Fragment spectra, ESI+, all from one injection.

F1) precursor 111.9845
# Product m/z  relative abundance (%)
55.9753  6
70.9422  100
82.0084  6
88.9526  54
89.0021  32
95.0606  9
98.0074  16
Likely inorganic or metal-containing ion. It comes off at 6.1 min.

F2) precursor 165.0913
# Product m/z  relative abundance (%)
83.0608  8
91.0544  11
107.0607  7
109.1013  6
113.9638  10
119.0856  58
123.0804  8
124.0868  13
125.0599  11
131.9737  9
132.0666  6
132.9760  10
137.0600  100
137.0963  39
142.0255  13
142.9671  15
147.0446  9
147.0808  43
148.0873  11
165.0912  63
C10H13O2+; most likely C10H12O2 as [M+H]+. No structure assigned. It comes off at 6.1 min.
Peak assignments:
- m/z 165.0912 C10H13O2+ (precursor)
- m/z 148.0873 C10H12O+•
- m/z 147.0808 C10H11O+ (loss of H2O)
- m/z 137.0963 C9H13O+ (loss of CO)
- m/z 137.0600 C8H9O2+ (loss of C2H4)
- m/z 125.0599 C7H9O2+ (loss of C3H4)
- m/z 123.0804 C8H11O+ (loss of C2H2O)
- m/z 119.0856 C9H11+ (loss of CH2O2)
- m/z 109.1013 C8H13+ (loss of C2O2)
- m/z 91.0544 C7H7+ (loss of C3H6O2)
Chance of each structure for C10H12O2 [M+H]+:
- Thymoquinone, CC1=CC(=O)C(C(C)C)=CC1=O: 0.26
- 3-methyl-6-propan-2-ylcyclohexa-3,5-diene-1,2-dione, CC1=CC=C(C(C)C)C(=O)C1=O: 0.09
- 2-methyl-6-propan-2-ylcyclohexa-2,5-diene-1,4-dione, CC1=CC(=O)C=C(C(C)C)C1=O: 0.07
- 2-ethylidene-4-propan-2-ylcyclopent-4-ene-1,3-dione, CC=C1C(=O)C=C(C(C)C)C1=O: 0.05
- 2,6-dimethyl-2,3-dihydro-1-benzofuran-4-ol, Cc1cc(O)c2c(c1)OC(C)C2: 0.04
- other: 0.49

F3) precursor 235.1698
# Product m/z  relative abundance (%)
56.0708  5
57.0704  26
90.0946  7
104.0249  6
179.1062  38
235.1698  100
C15H23O2+; most likely C15H22O2 as [M+H]+. No structure assigned. It comes off at 6.3 min.
Peak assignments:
- m/z 235.1698 C15H23O2+ (precursor)
- m/z 179.1062 C11H15O2+ (loss of C4H8)
- m/z 104.0249 C7H4O+•
- m/z 57.0704 C4H9+
Chance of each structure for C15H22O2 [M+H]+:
- 3,5-Ditert-butyl-4-hydroxybenzaldehyde, CC(C)(C)c1cc(C=O)cc(C(C)(C)C)c1O: 0.37
- 3,5-Di-tert-butylsalicylaldehyde, CC(C)(C)c1cc(C=O)c(O)c(C(C)(C)C)c1: 0.05
- other: 0.58

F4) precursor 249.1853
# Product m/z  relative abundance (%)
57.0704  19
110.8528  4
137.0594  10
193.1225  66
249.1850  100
[M+H]+ of C16H24O2, probably 3',5'-Bis(tert-butyl)-4'-hydroxyacetophenone, CC(=O)c1cc(C(C)(C)C)c(O)c(C(C)(C)C)c1. It comes off at 6.3 min.
Peak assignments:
- m/z 249.1850 C16H25O2+ (precursor)
- m/z 193.1225 C12H17O2+ (piece *c1cc(C(C)=O)cc(C(C)(C)C)c1O)
- m/z 137.0594 C8H9O2+
- m/z 57.0704 C4H9+ (piece *C(C)(C)C)
Chance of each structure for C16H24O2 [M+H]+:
- 3',5'-Bis(tert-butyl)-4'-hydroxyacetophenone, CC(=O)c1cc(C(C)(C)C)c(O)c(C(C)(C)C)c1: 0.76
- 1-(3,5-ditert-butyl-2-hydroxyphenyl)ethanone, CC(=O)c1cc(C(C)(C)C)cc(C(C)(C)C)c1O: 0.03
- 7-tert-butyl-2,2,8-trimethyl-3,4-dihydrochromen-6-ol, Cc1c2c(cc(O)c1C(C)(C)C)CCC(C)(C)O2: 0.03
- other: 0.18

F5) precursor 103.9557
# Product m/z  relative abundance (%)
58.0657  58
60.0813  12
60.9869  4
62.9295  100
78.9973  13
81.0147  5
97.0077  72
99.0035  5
Unknown. It comes off at 6.4 min.

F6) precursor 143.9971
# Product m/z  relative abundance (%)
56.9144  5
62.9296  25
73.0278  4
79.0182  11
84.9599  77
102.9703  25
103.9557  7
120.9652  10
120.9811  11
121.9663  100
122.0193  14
Likely inorganic or metal-containing ion. It comes off at 6.4 min.

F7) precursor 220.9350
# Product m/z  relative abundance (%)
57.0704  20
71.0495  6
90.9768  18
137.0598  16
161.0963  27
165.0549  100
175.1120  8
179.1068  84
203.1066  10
No annotation. It comes off at 6.4 min.

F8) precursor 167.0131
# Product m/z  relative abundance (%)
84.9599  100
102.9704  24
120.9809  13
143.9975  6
Likely inorganic or metal-containing ion. It comes off at 6.4 min.

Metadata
MS platform: Q Exactive
Run type: blank
Method: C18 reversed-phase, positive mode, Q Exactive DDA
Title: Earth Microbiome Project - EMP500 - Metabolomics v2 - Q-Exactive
